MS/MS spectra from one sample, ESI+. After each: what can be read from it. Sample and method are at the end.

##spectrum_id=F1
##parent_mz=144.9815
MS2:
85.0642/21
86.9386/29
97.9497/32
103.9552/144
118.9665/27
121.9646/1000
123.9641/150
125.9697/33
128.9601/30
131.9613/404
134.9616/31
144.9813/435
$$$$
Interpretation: Reads as inorganic or metal-containing ion. tR 12.9 min.

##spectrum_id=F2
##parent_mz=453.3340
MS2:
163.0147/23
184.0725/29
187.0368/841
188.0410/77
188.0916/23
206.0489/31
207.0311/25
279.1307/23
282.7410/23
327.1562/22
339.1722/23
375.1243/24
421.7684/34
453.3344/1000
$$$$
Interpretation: Tentative composition C28H46NaO3+. This ion alone may not settle the call. tR 13.0 min.

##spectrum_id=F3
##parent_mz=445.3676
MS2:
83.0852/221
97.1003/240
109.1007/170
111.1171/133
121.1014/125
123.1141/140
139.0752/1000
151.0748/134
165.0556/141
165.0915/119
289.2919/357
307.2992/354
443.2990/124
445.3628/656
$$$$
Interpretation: Fragments with one fitting formula: 121.1014 C9H13+, 111.1171 C8H15+, 109.1007 C8H13+, 97.1003 C7H13+, 83.0852 C6H11+. No confident formula. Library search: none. tR 13.0 min.

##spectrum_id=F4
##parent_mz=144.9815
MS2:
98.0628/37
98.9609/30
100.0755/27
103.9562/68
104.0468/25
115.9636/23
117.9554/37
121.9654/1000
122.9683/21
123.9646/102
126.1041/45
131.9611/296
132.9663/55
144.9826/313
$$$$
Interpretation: Reads as inorganic or metal-containing ion. tR 13.0 min.

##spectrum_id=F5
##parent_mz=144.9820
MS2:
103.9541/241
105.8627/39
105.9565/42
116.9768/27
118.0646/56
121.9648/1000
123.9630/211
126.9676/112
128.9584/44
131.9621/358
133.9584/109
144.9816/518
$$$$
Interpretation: Reads as inorganic or metal-containing ion. tR 13.1 min.

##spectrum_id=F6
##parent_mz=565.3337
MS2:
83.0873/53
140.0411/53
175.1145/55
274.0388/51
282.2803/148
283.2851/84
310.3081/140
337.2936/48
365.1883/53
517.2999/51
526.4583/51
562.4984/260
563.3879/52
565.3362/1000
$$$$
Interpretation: No confident formula. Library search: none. tR 13.0 min.

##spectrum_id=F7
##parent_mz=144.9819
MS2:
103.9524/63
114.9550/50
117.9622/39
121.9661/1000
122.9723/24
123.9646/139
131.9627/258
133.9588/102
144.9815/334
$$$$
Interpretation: Reads as inorganic or metal-containing ion. tR 13.1 min.

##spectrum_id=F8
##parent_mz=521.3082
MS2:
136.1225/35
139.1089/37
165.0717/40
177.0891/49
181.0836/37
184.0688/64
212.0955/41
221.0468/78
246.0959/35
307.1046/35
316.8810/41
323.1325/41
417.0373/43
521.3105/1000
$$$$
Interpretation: Reads as siloxane background ion. A better scan would help confirm this. tR 13.1 min.

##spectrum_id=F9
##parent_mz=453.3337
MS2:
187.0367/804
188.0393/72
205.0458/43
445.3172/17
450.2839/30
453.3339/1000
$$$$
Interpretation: Tentative composition C28H46NaO3+. This ion alone may not settle the call. tR 13.0 min.

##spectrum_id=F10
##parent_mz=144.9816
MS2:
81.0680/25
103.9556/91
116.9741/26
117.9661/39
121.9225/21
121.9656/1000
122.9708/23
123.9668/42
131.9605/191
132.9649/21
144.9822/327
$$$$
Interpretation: Reads as inorganic or metal-containing ion. tR 13.2 min.

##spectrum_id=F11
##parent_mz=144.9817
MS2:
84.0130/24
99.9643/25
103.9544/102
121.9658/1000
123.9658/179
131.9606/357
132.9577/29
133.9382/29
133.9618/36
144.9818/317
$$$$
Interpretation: Reads as inorganic or metal-containing ion. tR 13.1 min.

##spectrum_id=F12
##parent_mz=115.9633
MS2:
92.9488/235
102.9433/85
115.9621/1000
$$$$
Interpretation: Reads as inorganic or metal-containing ion. A better scan would help confirm this. tR 13.1 min.

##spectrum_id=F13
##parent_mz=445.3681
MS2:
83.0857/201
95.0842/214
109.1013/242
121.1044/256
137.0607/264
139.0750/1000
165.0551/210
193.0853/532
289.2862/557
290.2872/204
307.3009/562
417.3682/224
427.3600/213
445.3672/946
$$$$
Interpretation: The ion is C29H49O3+. A better scan would help confirm this. tR 13.0 min.

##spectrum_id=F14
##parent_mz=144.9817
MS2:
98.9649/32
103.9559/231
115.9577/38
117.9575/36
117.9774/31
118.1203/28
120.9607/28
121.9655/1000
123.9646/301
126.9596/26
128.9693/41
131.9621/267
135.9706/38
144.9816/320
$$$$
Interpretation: Reads as inorganic or metal-containing ion. tR 13.0 min.

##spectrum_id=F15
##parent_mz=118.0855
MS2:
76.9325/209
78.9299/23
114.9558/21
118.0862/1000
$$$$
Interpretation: Tentative composition C5H12NO2+. A better scan would help confirm this. tR 12.9 min.

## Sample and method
Species: Homo sapiens
Acquired on: maXis 4G
Preparation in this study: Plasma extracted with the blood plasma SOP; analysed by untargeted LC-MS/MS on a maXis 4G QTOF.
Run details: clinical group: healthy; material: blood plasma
Study: Nobel twin study blood plasma
MassIVE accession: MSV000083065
